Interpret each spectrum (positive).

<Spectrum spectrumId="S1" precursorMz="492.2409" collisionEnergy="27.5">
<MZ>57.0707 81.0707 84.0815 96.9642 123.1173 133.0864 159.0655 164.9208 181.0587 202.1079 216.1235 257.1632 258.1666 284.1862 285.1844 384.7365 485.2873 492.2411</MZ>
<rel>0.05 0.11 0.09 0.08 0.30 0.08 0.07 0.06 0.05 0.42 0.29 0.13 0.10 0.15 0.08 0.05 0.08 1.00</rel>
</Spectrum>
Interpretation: Low-mass fragments fit 159.0655 C7H11O4+, 133.0864 C6H13O3+, 123.1173 C9H15+, 84.0815 C5H10N+. Commonly read as 133.0864 (polyethylene glycol unit), 84.0815 (lysine or pipecolate immonium), though other structures fit. It comes off at 1.1 min.

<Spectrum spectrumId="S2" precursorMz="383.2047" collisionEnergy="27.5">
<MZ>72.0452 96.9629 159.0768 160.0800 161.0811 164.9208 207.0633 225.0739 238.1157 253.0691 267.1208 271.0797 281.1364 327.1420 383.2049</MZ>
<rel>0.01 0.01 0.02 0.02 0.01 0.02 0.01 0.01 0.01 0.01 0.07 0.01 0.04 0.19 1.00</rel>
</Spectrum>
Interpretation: [M+Na]+ of C18H32O7, probably Tributyl citrate, CCCCOC(=O)CC(O)(CC(=O)OCCCC)C(=O)OCCCC. Class: Carboxylic acids and derivatives. It comes off at 1.1 min.
Possible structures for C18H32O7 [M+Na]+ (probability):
  0.87 Tributyl citrate, CCCCOC(=O)CC(O)(CC(=O)OCCCC)C(=O)OCCCC
  0.06 tris(2-methylpropyl) 2-hydroxypropane-1,2,3-tricarboxylate, CC(C)COC(=O)CC(O)(CC(=O)OCC(C)C)C(=O)OCC(C)C
  0.07 something else
Assigned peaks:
  161.0811: C7H13O4+
  207.0633: C9H12NaO4+
  225.0739: C9H14NaO5+
  267.1208: C12H20NaO5+
  271.0797: C10H16NaO7+
  281.1364: C13H22NaO5+
  327.1420: C14H24NaO7+ (loss of C4H8)
  383.2049: precursor

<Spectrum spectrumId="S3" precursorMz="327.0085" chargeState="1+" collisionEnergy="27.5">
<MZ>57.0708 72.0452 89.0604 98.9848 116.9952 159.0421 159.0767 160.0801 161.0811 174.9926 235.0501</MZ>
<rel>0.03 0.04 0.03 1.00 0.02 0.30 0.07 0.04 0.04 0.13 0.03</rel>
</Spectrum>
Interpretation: Best ion formula, uncertain: C9H19Cl3O4P+. It comes off at 1.1 min.

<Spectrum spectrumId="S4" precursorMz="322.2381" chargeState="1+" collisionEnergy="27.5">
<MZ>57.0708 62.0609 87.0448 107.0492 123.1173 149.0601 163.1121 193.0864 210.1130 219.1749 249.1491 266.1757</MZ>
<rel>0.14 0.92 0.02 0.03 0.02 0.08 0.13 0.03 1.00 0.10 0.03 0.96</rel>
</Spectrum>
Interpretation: Tentatively CC(C)(C)c1cc(CCC(=O)NCCO)cc(C(C)(C)C)c1O or a related isomer (C19H31NO3, [M+H]+). It comes off at 1.1 min.
Possible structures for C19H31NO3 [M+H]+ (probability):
  0.40 CC(C)(C)c1cc(CCC(=O)NCCO)cc(C(C)(C)C)c1O
  0.05 CC(C)(C)c1cc(CCC(=O)OCCN)cc(C(C)(C)C)c1O (in silico)
  0.55 something else
Assigned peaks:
  57.0708: C4H9+
  62.0609: C2H8NO+
  149.0601: C9H9O2+
  163.1121: C11H15O+
  210.1130: C11H16NO3+
  219.1749: C15H23O+
  266.1757: C15H24NO3+ (loss of C4H8)

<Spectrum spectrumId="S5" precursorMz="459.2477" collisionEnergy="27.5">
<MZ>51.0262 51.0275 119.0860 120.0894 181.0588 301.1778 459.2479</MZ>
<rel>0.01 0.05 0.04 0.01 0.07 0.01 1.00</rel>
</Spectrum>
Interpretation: Likely formula C23H36N2O6 ([M+Na]+, ion C23H36N2NaO6+). It comes off at 1.1 min.
Assigned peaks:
  119.0860: C9H11+
  181.0588: C6H10N2NaO3+
  301.1778: C17H26NaO3+
  459.2479: precursor

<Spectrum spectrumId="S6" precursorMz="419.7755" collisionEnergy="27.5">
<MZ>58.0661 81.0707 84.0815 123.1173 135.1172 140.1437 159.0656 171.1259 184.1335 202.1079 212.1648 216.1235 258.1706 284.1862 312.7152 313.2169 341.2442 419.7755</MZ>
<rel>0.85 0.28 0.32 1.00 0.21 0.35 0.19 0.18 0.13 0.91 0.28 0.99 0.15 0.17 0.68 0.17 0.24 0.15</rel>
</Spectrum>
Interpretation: Likely multiply charged ion. Another ion of the same compound would help confirm this. It comes off at 1.1 min.

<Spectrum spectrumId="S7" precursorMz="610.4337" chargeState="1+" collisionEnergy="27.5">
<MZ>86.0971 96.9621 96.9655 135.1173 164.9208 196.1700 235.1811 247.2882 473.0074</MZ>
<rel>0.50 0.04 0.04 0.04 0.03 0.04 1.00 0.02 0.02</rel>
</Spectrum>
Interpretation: Low-mass fragments fit 86.0971 C5H12N+. Commonly read as 86.0971 (leucine or isoleucine immonium), though other structures fit. It comes off at 1.1 min.

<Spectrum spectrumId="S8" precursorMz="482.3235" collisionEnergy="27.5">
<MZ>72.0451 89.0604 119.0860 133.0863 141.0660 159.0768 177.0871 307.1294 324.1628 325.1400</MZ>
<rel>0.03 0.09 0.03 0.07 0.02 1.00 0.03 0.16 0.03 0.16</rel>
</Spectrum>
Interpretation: Ranked ion formulas (unconfirmed): C25H44N3O6+ 0.85. Top candidate: [M+H]+ of C25H43N3O6. If C25H44N3O6+: main product ions: 325.1400 C15H21N2O6+, 159.0768 C6H11N2O3+. It comes off at 1.1 min.

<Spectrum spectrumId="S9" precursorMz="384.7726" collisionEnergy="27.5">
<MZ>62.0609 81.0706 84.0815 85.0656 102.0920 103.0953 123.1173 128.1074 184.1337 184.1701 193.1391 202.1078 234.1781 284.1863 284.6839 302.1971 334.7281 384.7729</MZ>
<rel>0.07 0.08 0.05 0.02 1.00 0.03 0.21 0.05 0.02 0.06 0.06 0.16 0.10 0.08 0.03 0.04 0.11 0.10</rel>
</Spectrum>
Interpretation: Likely multiply charged ion. Another ion of the same compound would help confirm this. It comes off at 1.1 min.

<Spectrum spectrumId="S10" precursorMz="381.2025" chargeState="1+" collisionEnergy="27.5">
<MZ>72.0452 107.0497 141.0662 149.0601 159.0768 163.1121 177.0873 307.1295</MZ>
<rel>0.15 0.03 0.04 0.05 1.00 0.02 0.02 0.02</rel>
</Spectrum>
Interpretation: Likely formula C19H28N2O6 ([M+H]+, ion C19H29N2O6+). It comes off at 1.1 min.
Assigned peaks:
  72.0452: C3H6NO+
  149.0601: C9H9O2+
  159.0768: C6H11N2O3+

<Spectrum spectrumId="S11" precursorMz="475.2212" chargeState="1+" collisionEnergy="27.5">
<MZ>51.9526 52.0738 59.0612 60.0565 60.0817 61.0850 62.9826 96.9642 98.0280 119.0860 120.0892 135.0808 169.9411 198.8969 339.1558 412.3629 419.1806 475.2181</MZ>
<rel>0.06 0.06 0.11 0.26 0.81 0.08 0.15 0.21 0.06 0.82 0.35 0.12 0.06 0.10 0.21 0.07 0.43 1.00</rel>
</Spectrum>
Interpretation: Low-mass fragments fit 135.0808 C9H11O+, 119.0860 C9H11+. It comes off at 1.1 min.

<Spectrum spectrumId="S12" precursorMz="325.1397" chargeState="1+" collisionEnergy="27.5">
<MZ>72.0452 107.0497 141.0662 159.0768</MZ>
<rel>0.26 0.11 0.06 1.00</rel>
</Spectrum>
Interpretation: Likely formula C15H20N2O6 ([M+H]+, ion C15H21N2O6+). It comes off at 1.1 min.
Assigned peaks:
  72.0452: C3H6NO+
  107.0497: C7H7O+
  141.0662: C6H9N2O2+
  159.0768: C6H11N2O3+

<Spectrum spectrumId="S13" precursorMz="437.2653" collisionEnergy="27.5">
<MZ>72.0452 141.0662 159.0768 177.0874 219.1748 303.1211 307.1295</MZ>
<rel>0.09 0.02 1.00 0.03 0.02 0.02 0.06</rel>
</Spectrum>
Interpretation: Likely formula C23H36N2O6 ([M+H]+, ion C23H37N2O6+). The spectrum may be mixed. It comes off at 1.1 min.
Possible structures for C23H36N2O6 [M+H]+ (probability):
  0.20 CC(C)(C)c1cc(CCC(=O)OCCNC(=O)C(=O)NCCO)cc(C(C)(C)C)c1O (in silico)
  0.80 something else
Assigned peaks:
  72.0452: C3H6NO+
  159.0768: C6H11N2O3+
  307.1295: C15H19N2O5+

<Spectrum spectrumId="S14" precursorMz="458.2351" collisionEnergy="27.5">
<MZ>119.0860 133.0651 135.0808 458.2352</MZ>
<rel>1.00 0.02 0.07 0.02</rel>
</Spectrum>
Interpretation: Ranked ion formulas (unconfirmed): C17H36N3O11+ 0.13. Low-mass fragments fit 135.0808 C9H11O+, 119.0860 C9H11+. It comes off at 1.2 min.

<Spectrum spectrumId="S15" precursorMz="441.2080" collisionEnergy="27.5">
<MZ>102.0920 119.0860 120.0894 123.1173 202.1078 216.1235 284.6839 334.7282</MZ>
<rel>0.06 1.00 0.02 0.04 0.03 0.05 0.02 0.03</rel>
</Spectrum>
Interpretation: Ranked ion formulas (unconfirmed): C17H33N2O11+ 0.27. Low-mass fragments fit 119.0860 C9H11+, 102.0920 C5H12NO+. It comes off at 1.2 min.

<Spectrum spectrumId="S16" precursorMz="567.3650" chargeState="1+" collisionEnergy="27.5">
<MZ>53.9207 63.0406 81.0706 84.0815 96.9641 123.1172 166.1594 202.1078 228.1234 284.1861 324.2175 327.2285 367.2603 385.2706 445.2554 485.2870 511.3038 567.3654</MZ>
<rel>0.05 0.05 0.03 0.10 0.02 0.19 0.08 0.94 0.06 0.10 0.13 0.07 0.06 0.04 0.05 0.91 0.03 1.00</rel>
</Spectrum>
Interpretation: Likely formula C30H50N2O8 ([M+H]+, ion C30H51N2O8+). It comes off at 1.2 min.
Assigned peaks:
  84.0815: C5H10N+
  123.1172: C9H15+
  166.1594: C11H20N+
  202.1078: C9H16NO4+
  228.1234: C11H18NO4+
  284.1861: C15H26NO4+
  324.2175: C18H30NO4+
  327.2285: C17H31N2O4+
  367.2603: C20H35N2O4+
  385.2706: C20H37N2O5+
  445.2554: C21H37N2O8+
  485.2870: C24H41N2O8+ (loss of C6H10)
  567.3654: precursor

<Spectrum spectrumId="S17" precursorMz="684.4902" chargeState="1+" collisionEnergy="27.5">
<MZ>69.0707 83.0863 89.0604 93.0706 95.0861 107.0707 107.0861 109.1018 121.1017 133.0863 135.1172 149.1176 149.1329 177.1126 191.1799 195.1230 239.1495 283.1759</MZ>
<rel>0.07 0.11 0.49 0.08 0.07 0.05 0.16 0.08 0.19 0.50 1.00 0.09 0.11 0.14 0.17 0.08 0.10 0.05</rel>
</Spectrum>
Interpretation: Likely formula C34H66O12 ([M+NH4]+, ion C34H70NO12+). It comes off at 1.2 min.
Possible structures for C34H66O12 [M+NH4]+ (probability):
  0.35 CC(C)CC(C)(C#CC(C)(CC(C)C)OCCOCCOCCOCCOCCO)OCCOCCOCCOCCOCCO
  0.65 something else
Assigned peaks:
  69.0707: C5H9+
  83.0863: C6H11+
  89.0604: C4H9O2+
  93.0706: C7H9+
  95.0861: C7H11+
  107.0707: C4H11O3+
  107.0861: C8H11+
  109.1018: C8H13+
  121.1017: C9H13+
  133.0863: C6H13O3+
  135.1172: C10H15+
  149.1176: C7H17O3+
  149.1329: C11H17+
  177.1126: C8H17O4+
  191.1799: C14H23+
  195.1230: C8H19O5+
  239.1495: C10H23O6+
  283.1759: C12H27O7+

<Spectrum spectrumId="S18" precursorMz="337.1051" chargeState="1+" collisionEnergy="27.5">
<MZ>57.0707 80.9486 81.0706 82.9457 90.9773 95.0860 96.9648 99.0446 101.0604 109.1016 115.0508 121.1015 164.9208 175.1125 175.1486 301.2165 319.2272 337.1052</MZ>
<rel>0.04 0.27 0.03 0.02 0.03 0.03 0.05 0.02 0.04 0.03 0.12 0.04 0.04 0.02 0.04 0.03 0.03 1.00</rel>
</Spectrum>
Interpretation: Best ion formula, uncertain: C18H18NaO5+. The call may need more than this one scan. It comes off at 1.2 min.

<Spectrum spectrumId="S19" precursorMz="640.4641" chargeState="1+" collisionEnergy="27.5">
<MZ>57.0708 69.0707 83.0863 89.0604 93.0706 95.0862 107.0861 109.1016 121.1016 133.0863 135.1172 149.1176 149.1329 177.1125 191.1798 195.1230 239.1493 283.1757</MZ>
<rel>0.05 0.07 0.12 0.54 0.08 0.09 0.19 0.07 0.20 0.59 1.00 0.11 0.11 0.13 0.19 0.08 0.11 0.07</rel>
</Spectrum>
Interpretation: Best ion formula, uncertain: C32H66NO11+. The call may need more than this one scan. It comes off at 1.2 min.
Assigned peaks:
  57.0708: C4H9+
  69.0707: C5H9+
  83.0863: C6H11+
  89.0604: C4H9O2+
  93.0706: C7H9+
  95.0862: C7H11+
  107.0861: C8H11+
  109.1016: C8H13+
  121.1016: C9H13+
  133.0863: C6H13O3+
  135.1172: C10H15+
  149.1176: C7H17O3+
  149.1329: C11H17+
  177.1125: C8H17O4+
  191.1798: C14H23+
  195.1230: C8H19O5+
  239.1493: C10H23O6+
  283.1757: C12H27O7+

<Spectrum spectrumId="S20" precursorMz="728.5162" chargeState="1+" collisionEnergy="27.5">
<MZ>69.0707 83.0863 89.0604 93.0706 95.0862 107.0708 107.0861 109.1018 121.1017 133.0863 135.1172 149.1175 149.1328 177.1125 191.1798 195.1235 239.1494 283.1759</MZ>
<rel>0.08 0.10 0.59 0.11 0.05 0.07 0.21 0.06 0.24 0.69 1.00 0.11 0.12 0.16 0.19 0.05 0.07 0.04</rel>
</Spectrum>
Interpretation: Best ion formula, uncertain: C36H74NO13+. The call may need more than this one scan. It comes off at 1.2 min.
Possible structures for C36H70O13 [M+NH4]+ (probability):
  0.12 CCCCCCCCCC(=O)OCCOCCOCCOCCOCCOCCOCCOCCOCCOCCOC(=O)CCCCC
  0.08 CCCCC(CC)C(=O)OCCOCCOCCOCCOCCOCCOCCOCCOCCOCCOC(=O)C(CC)CCCC
  0.04 CCCCCCCC(=O)OCCOCCOCCOCCOCCOCCOCCOCCOCCOCCOC(=O)C(CC)CCCC
  0.76 something else
Assigned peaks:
  69.0707: C5H9+
  83.0863: C6H11+
  89.0604: C4H9O2+
  93.0706: C7H9+
  95.0862: C7H11+
  107.0708: C4H11O3+
  107.0861: C8H11+
  109.1018: C8H13+
  121.1017: C9H13+
  133.0863: C6H13O3+
  135.1172: C10H15+
  149.1175: C7H17O3+
  149.1328: C11H17+
  177.1125: C8H17O4+
  191.1798: C14H23+
  195.1235: C8H19O5+
  239.1494: C10H23O6+
  283.1759: C12H27O7+

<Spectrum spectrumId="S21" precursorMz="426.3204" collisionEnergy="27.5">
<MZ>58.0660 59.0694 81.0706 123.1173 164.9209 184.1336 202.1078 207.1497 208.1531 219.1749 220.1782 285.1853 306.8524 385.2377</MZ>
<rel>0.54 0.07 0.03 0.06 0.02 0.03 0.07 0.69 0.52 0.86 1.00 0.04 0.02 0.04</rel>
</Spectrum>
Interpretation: The ion is C27H41N2O2+. The selected precursor is its M+1 isotope peak. It comes off at 1.2 min.

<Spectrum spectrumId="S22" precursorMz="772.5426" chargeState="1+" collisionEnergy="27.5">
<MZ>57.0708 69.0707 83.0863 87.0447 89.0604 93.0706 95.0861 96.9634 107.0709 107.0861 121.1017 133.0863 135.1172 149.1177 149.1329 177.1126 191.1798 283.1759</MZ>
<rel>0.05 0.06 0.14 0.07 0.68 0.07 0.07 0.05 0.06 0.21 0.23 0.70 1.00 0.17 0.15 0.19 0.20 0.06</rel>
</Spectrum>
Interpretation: Best ion formula, uncertain: C38H78NO14+. The call may need more than this one scan. It comes off at 1.2 min.
Assigned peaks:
  57.0708: C4H9+
  69.0707: C5H9+
  83.0863: C6H11+
  87.0447: C4H7O2+
  89.0604: C4H9O2+
  93.0706: C7H9+
  95.0861: C7H11+
  107.0709: C4H11O3+
  107.0861: C8H11+
  121.1017: C9H13+
  133.0863: C6H13O3+
  135.1172: C10H15+
  149.1177: C7H17O3+
  149.1329: C11H17+
  177.1126: C8H17O4+
  191.1798: C14H23+
  283.1759: C12H27O7+

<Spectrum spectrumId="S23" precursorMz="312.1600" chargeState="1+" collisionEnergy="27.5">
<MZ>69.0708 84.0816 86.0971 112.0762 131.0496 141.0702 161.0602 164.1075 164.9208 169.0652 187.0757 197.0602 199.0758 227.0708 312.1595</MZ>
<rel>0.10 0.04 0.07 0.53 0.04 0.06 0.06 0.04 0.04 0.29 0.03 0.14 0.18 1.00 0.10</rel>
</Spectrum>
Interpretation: [M+H]+ of C19H21NO3, probably Piperettine, O=C(C=CC=CC=Cc1ccc2c(c1)OCO2)N1CCCCC1. It comes off at 1.2 min.
Possible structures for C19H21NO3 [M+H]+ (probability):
  0.72 Piperettine, O=C(C=CC=CC=Cc1ccc2c(c1)OCO2)N1CCCCC1
  0.28 something else
Assigned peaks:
  69.0708: C5H9+
  84.0816: C5H10N+ tetrahydropyridinium (piperidine type)
  86.0971: C5H12N+ (piece *N1CCCCC1)
  112.0762: C6H10NO+ (piece *C(=O)N1CCCCC1)
  131.0496: C9H7O+
  141.0702: C11H9+
  161.0602: C10H9O2+
  164.1075: C10H14NO+ (piece *C=CC=CC(=O)N1CCCCC1)
  169.0652: C12H9O+
  197.0602: C13H9O2+
  199.0758: C13H11O2+ (piece *C=CC=CC=Cc1ccc2c(c1)OCO2)
  227.0708: C14H11O3+ (piece *C(=O)C=CC=CC=Cc1ccc2c(c1)OCO2)
  312.1595: precursor

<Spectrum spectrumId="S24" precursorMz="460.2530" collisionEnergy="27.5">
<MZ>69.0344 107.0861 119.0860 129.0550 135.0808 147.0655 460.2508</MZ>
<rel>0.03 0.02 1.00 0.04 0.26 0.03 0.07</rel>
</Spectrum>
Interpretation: Ranked ion formulas (unconfirmed): C20H39NNaO9+ 0.37; C26H38NO4S+ 0.18. Low-mass fragments fit 135.0808 C9H11O+, 119.0860 C9H11+. The spectrum may be mixed. It comes off at 1.2 min.

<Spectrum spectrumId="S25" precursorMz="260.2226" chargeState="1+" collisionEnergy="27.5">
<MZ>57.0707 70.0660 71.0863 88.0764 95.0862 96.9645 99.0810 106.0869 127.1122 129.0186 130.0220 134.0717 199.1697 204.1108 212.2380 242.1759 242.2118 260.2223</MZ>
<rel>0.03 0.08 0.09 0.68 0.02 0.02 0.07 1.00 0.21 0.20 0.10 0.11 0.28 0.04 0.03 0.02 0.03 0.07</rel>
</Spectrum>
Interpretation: [M+H]+ of C14H29NO3, probably N,N-bis(2-hydroxyethyl)decanamide, CCCCCCCCCC(=O)N(CCO)CCO. It comes off at 1.2 min.
Possible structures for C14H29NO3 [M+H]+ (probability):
  0.74 N,N-bis(2-hydroxyethyl)decanamide, CCCCCCCCCC(=O)N(CCO)CCO
  0.26 something else
Assigned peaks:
  70.0660: C4H8N+
  71.0863: C5H11+ (piece *CCCCC)
  88.0764: C4H10NO+
  99.0810: C6H11O+
  106.0869: C4H12NO2+ (piece *N(CCO)CCO)
  127.1122: C8H15O+
  199.1697: C12H23O2+ (loss of C2H7NO)
  260.2223: precursor

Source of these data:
Source: Homo sapiens
Acquired on: Thermo Q Exactive Orbitrap
Study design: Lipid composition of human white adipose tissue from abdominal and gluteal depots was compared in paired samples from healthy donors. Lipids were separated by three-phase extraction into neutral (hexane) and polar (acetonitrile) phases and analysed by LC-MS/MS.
Material: adipose tissue
Extract: acetonitrile phase (polar lipids)
Clinical group: healthy
Sample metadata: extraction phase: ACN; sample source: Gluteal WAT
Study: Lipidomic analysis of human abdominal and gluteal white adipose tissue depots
